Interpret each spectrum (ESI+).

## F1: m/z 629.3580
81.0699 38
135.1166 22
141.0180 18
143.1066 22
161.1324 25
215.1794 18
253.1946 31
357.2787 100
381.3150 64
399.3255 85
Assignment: Fragments with one fitting formula: 161.1324 C12H17+, 143.1066 C8H15O2+, 135.1166 C10H15+, 81.0699 C6H9+. Candidate ion formulas, none certain: C38H49N2O6+ (score 0.17, explains 100%). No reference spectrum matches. Retention 4.5 min.

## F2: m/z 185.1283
84.9597 35
98.0600 8 C5H8NO+ (C4H9NO lost)
102.9701 10
116.9970 11
125.1072 27 C7H13N2+ (C2H4O2 lost)
126.0913 100 C7H12NO+ (C2H5NO lost)
135.0075 13
143.1178 13 C7H15N2O+ (C2H2O lost)
163.0026 22
185.1283 19 precursor
Assignment: C9H17N2O2+; most likely C9H16N2O2 as [M+H]+. No structure assigned. Estimated probability 0.76. Retention 4.5 min.
Chance of each structure for C9H16N2O2 [M+H]+: N-[3-(2-oxopyrrolidin-1-yl)propyl]acetamide, CC(=O)NCCCN1CCCC1=O, p=0.46; not listed, p=0.54

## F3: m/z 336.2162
60.0811 4 C3H10N+
85.0284 100 C4H5O2+
175.1116 26 C12H15O+ (C7H15NO3 lost)
193.1220 17 C12H17O2+ (C7H13NO2 lost)
277.1425 24 C16H21O4+ (C3H9N lost)
336.2166 32 precursor
Assignment: Best ion formula, uncertain: C19H30NO4+. Estimated probability 0.83. Retention 4.5 min.

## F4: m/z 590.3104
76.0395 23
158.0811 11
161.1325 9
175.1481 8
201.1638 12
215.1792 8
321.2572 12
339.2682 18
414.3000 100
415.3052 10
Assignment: Candidate ion formulas, none certain: C35H44NO7+ (score 0.60, explains 95%); C27H48N3O9S+ (score 0.29, explains 100%). Assuming C35H44NO7+: fragments: 339.2682 C24H35O+, 321.2572 C24H33+, 215.1792 C16H23+, 201.1638 C15H21+, 175.1481 C13H19+, 161.1325 C12H17+, 158.0811 C7H12NO3+, 76.0395 C2H6NO2+. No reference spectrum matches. Retention 4.5 min.

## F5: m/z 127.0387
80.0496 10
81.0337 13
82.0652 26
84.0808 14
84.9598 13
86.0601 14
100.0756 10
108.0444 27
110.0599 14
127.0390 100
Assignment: Neutral losses: CH2O2 to 81.0337. Fragments with one fitting formula: 81.0337 C5H5O+. No confident formula. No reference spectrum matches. Retention 4.5 min.

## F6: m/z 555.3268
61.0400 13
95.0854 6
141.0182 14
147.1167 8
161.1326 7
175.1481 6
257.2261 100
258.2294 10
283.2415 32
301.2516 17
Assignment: Candidate ion formulas, none certain: C28H47N2O9+ (score 0.55, explains 100%). Assuming C28H47N2O9+: fragment formulas: 301.2516 C21H33O+, 283.2415 C21H31+, 257.2261 C19H29+, 175.1481 C13H19+, 161.1326 C12H17+, 147.1167 C11H15+, 141.0182 C6H5O4+, 95.0854 C7H11+. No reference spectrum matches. Retention 4.5 min.

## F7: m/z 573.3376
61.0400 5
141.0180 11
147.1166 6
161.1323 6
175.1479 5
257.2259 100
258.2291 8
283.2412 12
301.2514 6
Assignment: Fragments with one fitting formula: 161.1323 C12H17+, 147.1166 C11H15+. Candidate ion formulas, none certain: C28H49N2O10+ (score 0.50, explains 100%). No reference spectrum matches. Retention 4.5 min.

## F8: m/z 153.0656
61.0400 2
68.0078 1
77.0129 5 C4HN2+ (C3H8O2 lost)
86.0181 2
100.0286 2
110.0600 3 C6H8NO+ (HNCO lost)
126.0549 3 C6H8NO2+ (HCN lost)
135.0439 3
136.0392 3 C7H6NO2+ (NH3 lost)
153.0658 100 precursor
Assignment: Likely N1-Methyl-2-pyridone-5-carboxamide, Cn1cc(C(N)=O)ccc1=O (C7H8N2O2, [M+H]+). Estimated probability 0.86. Retention 4.5 min.
Chance of each structure for C7H8N2O2 [M+H]+: N1-Methyl-2-pyridone-5-carboxamide, Cn1cc(C(N)=O)ccc1=O, p=0.86; not listed, p=0.14

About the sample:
Sample origin: Homo sapiens
Mass spectrometer: Q Exactive
Material: urine
Method: C18 RP-UHPLC, positive mode, Q Exactive
Dataset: IIN - Seed Urine Data
